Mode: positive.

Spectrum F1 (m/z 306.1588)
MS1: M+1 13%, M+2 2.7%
Strong (> 40 %) at m/z 70.065 [C4H8N+] 306.159 [C11H24N5O3S+ (precursor)].
Medium (10–40 %) at m/z 56.050 [C3H6N+] 60.056 61.011 [C2H5S+].
Weak (≤ 10 %) at m/z 92.000 92.005 104.053 [C4H10NS+] 112.087 [C5H10N3+] 116.071 [C5H10NO2+] 120.900 175.119 [C6H15N4O2+] 193.876.
ID: [M+H]+ of C11H23N5O3S; a weak lead is methionylarginine, CSCCC(N)C(=O)NC(CCCNC(=N)N)C(=O)O or something close to it. Class: Carboxylic acids and derivatives. Observed at 973 s. Collision energy 53.
Ranked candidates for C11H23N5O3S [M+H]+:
  methionylarginine, CSCCC(N)C(=O)NC(CCCNC(=N)N)C(=O)O (0.20)
  Arginylmethionine, CSCCC(NC(=O)C(N)CCCNC(=N)N)C(=O)O (0.10)
  something else (0.70)

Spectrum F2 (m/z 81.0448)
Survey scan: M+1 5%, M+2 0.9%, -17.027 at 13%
Strong (> 40 %) at m/z 54.034 [C3H4N+ (loss of HCN)] 81.045 [C4H5N2+ (precursor)].
Medium (10–40 %) at m/z 53.998.
ID: Ion formula C4H5N2+; adduct and structure open. Possibly formed in the source. Observed at 975 s. Collision energy 53.

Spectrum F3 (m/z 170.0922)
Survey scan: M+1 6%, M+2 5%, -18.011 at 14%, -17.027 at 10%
Strong (> 40 %) at m/z 83.061 [C4H7N2+ (*c1cn(C)cn1)] 95.061 [C5H7N2+ (*Cc1cn(C)cn1)] 124.087 [C6H10N3+ (loss of CH2O2)].
Medium (10–40 %) at m/z 56.050 [C3H6N+] 68.050 [C4H6N+] 81.045 [C4H5N2+ (*c1cn(C)cn1)] 84.045 [C4H6NO+ (loss of C3H6N2O)] 96.069 170.093 [C7H12N3O2+ (precursor)].
Weak (≤ 10 %) at m/z 73.080 92.003 93.904 109.077 [C6H9N2+ (loss of CH3NO2)] 110.072 [C5H8N3+ histidine immonium].
ID: Likely 1-Methyl-L-histidine, Cn1cnc(CC(N)C(=O)O)c1 (C7H11N3O2, [M+H]+). Class: Carboxylic acids and derivatives. Observed at 976 s. Collision energy 53.
Ranked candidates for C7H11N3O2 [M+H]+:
  1-Methyl-L-histidine, Cn1cnc(CC(N)C(=O)O)c1 (0.85)
  something else (0.15)

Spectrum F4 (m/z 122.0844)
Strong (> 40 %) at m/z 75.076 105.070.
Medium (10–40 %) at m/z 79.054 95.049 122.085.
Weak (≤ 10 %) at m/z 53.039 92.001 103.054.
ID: By mass alone: 79.054 C6H7+. No formula scored well. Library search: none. The spectrum may be mixed. Observed at 976 s. Collision energy 53.

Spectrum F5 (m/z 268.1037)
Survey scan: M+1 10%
Strong (> 40 %) at m/z 136.062 [C5H6N5+ protonated adenine].
Medium (10–40 %) at m/z 119.035 [C5H3N4+] 137.046 [C5H5N4O+] 268.104 [C10H14N5O4+ (precursor)].
Weak (≤ 10 %) at m/z 92.003 94.040 [C4H4N3+].
ID: Likely Adenosine, Nc1ncnc2c1ncn2C1OC(CO)C(O)C1O (C10H13N5O4, [M+H]+). Class: Purine nucleosides. Observed at 976 s. Collision energy 53.
Ranked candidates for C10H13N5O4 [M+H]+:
  Adenosine, Nc1ncnc2c1ncn2C1OC(CO)C(O)C1O (0.84)
  something else (0.16)

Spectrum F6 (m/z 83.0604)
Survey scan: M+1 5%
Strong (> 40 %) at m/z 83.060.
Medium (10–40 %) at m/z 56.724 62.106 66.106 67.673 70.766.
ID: Ion formula C4H7N2+; adduct and structure open. A better scan would help confirm this. Much of the strong signal is not assigned to this ion. Observed at 978 s. Collision energy 53.

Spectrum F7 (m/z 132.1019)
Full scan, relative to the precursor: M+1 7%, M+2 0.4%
Strong (> 40 %) at m/z 86.097 [C5H12N+ (loss of CH2O2)].
Weak (≤ 10 %) at m/z 69.070 [C5H9+ (loss of CH5NO2)] 86.060 90.055 [C3H8NO2+ (loss of C3H6)] 132.102 [C6H14NO2+ (precursor)].
ID: [M+H]+ of C6H13NO2; a weak lead is Leucine, CC(C)CC(N)C(=O)O or something close to it. Class: Carboxylic acids and derivatives. Observed at 978 s. Collision energy 53.
Ranked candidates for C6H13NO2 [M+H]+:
  Leucine, CC(C)CC(N)C(=O)O (0.55)
  Isoleucine, CCC(C)C(N)C(=O)O (0.06)
  something else (0.39)

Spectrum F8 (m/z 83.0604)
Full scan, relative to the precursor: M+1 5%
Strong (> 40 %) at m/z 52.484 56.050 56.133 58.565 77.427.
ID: Ion formula C4H7N2+; adduct and structure open. A better scan would help confirm this. Much of the strong signal is not assigned to this ion. Observed at 979 s. Collision energy 53.

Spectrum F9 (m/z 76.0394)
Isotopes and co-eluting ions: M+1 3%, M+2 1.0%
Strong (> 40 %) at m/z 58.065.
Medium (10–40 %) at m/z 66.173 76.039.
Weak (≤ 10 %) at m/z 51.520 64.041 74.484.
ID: Ion formula C2H6NO2+; adduct and structure open. A better scan would help confirm this. Much of the strong signal is not assigned to this ion. Observed at 979 s. Collision energy 53.

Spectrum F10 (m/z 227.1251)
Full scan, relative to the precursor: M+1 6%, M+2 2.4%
Strong (> 40 %) at m/z 114.066 [C4H8N3O+].
ID: Ion formula C8H15N6O2+; adduct and structure open. A better scan would help confirm this. Observed at 979 s. Collision energy 53.

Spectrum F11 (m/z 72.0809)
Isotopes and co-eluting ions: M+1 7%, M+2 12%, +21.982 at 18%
Strong (> 40 %) at m/z 72.081 [C4H10N+ (precursor)].
Medium (10–40 %) at m/z 57.058.
Weak (≤ 10 %) at m/z 55.055 [C4H7+ (loss of NH3)] 56.050 [C3H6N+ (loss of CH4)] 68.689 70.065.
ID: Ion formula C4H10N+; adduct and structure open. Observed at 979 s. Collision energy 53.

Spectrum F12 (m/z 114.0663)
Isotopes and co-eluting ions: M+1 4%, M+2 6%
Strong (> 40 %) at m/z 114.066 [C4H8N3O+ (precursor)].
Weak (≤ 10 %) at m/z 72.045 [C3H6NO+ (loss of CH2N2)] 86.071 [C3H8N3+ (loss of CO)] 104.082.
ID: Likely Creatinine, CN1CC(=O)NC1=N (C4H7N3O, [M+H]+). Observed at 982 s. Collision energy 53.
Ranked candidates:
  Creatinine, CN1CC(=O)NC1=N as [M+H]+ (0.71)
  Creatine, CN(CC(=O)O)C(=N)N as [M+H-H2O]+ (0.05)
  something else (0.24)

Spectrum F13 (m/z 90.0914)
Strong (> 40 %) at m/z 72.081 [C4H10N+ (loss of H2O)] 90.091 [C4H12NO+ (precursor)].
Medium (10–40 %) at m/z 70.065.
Weak (≤ 10 %) at m/z 57.058.
ID: Likely Dimethylethanolamine, CN(C)CCO (C4H11NO, [M+H]+). Class: Organonitrogen compounds. The spectrum may be mixed. Observed at 982 s. Collision energy 53.
Ranked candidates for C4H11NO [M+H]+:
  Dimethylethanolamine, CN(C)CCO (0.77)
  something else (0.23)

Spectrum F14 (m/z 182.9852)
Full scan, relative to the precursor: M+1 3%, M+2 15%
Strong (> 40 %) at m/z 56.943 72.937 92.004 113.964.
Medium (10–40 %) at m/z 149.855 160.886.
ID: Reads as inorganic or metal-containing ion. Observed at 982 s. Collision energy 53.

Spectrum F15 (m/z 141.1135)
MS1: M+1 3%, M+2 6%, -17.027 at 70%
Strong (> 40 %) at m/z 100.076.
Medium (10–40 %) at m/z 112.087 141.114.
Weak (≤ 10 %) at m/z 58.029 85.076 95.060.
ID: Ion formula C6H13N4+; adduct and structure open. Observed at 982 s. Collision energy 53.

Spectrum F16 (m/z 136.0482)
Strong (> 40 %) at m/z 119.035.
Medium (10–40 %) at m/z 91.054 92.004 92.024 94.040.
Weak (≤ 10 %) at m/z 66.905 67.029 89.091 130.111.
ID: Ion formula C4H7N3NaO+; adduct and structure open. Another ion of the same compound would help confirm this. The spectrum may be mixed. Observed at 983 s. Collision energy 53.

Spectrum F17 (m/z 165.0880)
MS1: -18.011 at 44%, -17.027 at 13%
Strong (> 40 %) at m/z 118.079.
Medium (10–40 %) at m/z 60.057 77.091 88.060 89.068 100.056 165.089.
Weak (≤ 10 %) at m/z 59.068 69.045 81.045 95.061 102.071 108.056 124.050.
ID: By mass alone: 108.056 C5H6N3+, 95.061 C5H7N2+. No formula scored well. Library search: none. Observed at 985 s. Collision energy 53.

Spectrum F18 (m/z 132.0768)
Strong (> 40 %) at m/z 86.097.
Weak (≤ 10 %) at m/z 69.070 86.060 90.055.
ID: Ion formula C4H10N3O2+; adduct and structure open. Much of the strong signal is not assigned to this ion. The spectrum may be mixed. Observed at 985 s. Collision energy 53.

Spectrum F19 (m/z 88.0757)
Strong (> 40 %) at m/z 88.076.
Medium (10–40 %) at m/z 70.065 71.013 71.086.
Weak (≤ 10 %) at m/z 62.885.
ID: C4H10NO+; most likely C4H9NO as [M+H]+. No structure assigned. The spectrum may be mixed. Observed at 986 s. Collision energy 53.

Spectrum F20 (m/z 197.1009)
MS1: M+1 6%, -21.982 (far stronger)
Strong (> 40 %) at m/z 92.002 150.969 179.091 [C6H12N4NaO+ (loss of H2O)] 180.075 [C6H11N3NaO2+ (loss of NH3)].
Medium (10–40 %) at m/z 60.057 63.018 72.937 109.063 110.072 [C5H8N3+ (loss of CH6NNaO2)] 138.052 [C5H9NNaO2+ (loss of CH5N3)].
ID: C6H14N4NaO2+; most likely C6H14N4O2 as [M+Na]+. No structure assigned. Observed at 988 s. Collision energy 53.
Ranked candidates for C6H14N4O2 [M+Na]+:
  Arginine, NC(N)=NCCCC(N)C(=O)O (0.33)
  something else (0.67)

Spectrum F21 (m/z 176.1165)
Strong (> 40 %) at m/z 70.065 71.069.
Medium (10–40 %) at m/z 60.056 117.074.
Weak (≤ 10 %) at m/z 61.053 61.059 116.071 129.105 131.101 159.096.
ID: By mass alone: 116.071 C5H10NO2+, 70.065 C4H8N+. Often a marker: 70.065 (proline immonium); isomers are possible. No formula scored well. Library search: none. The spectrum may be mixed. Observed at 988 s. Collision energy 53.

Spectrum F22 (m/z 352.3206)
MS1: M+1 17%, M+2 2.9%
Strong (> 40 %) at m/z 72.081 [C4H10N+] 352.322 [C22H42NO2+ (precursor)].
Medium (10–40 %) at m/z 67.054 [C5H7+] 81.070 [C6H9+] 90.092 [C4H12NO+].
Weak (≤ 10 %) at m/z 55.055 [C4H7+] 69.070 [C5H9+] 70.065 [C4H8N+] 79.054 [C6H7+] 83.086 [C6H11+] 92.003 92.125 95.086 [C7H11+] 114.067.
ID: [M+H]+ of C22H41NO2; a weak lead is 2-(dimethylamino)ethyl (9Z,12Z)-octadeca-9,12-dienoate, CCCCCC=CCC=CCCCCCCCC(=O)OCCN(C)C or something close to it. Class: Fatty Acyls. Observed at 989 s. Collision energy 53.
Ranked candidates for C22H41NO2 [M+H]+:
  2-(dimethylamino)ethyl (9Z,12Z)-octadeca-9,12-dienoate, CCCCCC=CCC=CCCCCCCCC(=O)OCCN(C)C (0.56)
  N-(1-hydroxybutan-2-yl)octadeca-9,12-dienamide, CCCCCC=CCC=CCCCCCCCC(=O)NC(CC)CO (0.05)
  something else (0.39)

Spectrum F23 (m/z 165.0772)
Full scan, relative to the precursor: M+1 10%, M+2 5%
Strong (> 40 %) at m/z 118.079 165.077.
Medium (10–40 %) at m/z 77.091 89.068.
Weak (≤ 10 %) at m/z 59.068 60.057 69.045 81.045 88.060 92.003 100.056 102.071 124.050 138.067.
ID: Best ion formula, uncertain: C7H9N4O+. The call may need more than this one scan. Observed at 989 s. Collision energy 53.

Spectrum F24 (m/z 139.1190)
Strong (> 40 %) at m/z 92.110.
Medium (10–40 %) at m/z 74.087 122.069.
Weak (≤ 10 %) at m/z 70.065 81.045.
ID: No formula scored well. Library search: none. Observed at 991 s. Collision energy 53.

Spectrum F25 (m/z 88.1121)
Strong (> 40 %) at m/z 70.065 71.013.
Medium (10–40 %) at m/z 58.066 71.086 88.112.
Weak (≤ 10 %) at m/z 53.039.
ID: C5H14N+; most likely C5H13N as [M+H]+. No structure assigned. The spectrum may be mixed. Observed at 992 s. Collision energy 53.

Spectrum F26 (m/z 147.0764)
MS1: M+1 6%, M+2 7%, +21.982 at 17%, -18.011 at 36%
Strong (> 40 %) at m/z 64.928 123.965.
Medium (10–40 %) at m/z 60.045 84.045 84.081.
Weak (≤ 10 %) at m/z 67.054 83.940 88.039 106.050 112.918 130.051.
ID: Ion formula C5H11N2O3+; adduct and structure open. Much of the strong signal is not assigned to this ion. Observed at 992 s. Collision energy 53.

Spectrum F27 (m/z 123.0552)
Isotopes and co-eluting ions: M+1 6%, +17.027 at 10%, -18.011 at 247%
Strong (> 40 %) at m/z 80.050 [C5H6N+ (loss of HNCO)] 123.055 [C6H7N2O+ (precursor)].
Medium (10–40 %) at m/z 96.045 [C5H6NO+ (loss of HCN)] 106.073.
Weak (≤ 10 %) at m/z 57.967 78.034 [C5H4N+ (loss of CH3NO)] 95.061 [C5H7N2+ (loss of CO)].
ID: Tentatively Nicotinamide, NC(=O)c1cccnc1 (C6H6N2O, [M+H]+). Class: Pyridines and derivatives. Observed at 992 s. Collision energy 53.
Ranked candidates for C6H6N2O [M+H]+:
  Nicotinamide, NC(=O)c1cccnc1 (0.62)
  something else (0.38)

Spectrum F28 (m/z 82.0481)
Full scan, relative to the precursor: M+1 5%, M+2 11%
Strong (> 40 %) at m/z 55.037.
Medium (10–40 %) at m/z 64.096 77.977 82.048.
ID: Ion formula C4H5N2+; adduct and structure open. The selected precursor is its M+1 isotope peak. Observed at 992 s. Collision energy 53.

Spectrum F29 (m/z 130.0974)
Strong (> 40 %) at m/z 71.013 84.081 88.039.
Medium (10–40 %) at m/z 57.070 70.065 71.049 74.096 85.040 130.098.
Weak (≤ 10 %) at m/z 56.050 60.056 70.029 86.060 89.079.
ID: Best ion formula, uncertain: C5H12N3O+. The spectrum may be mixed. Observed at 992 s. Collision energy 53.

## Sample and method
Organism: Mus musculus
Mass spectrometer: Thermo Q Exactive Orbitrap
Time: 4 h after injection
Dose: 3 µg per mouse
Treatment: intracerebroventricular leptin
Material: duodenum intestinal content
Sample: treatment group: Leptin; sample source: Intestinal content
Data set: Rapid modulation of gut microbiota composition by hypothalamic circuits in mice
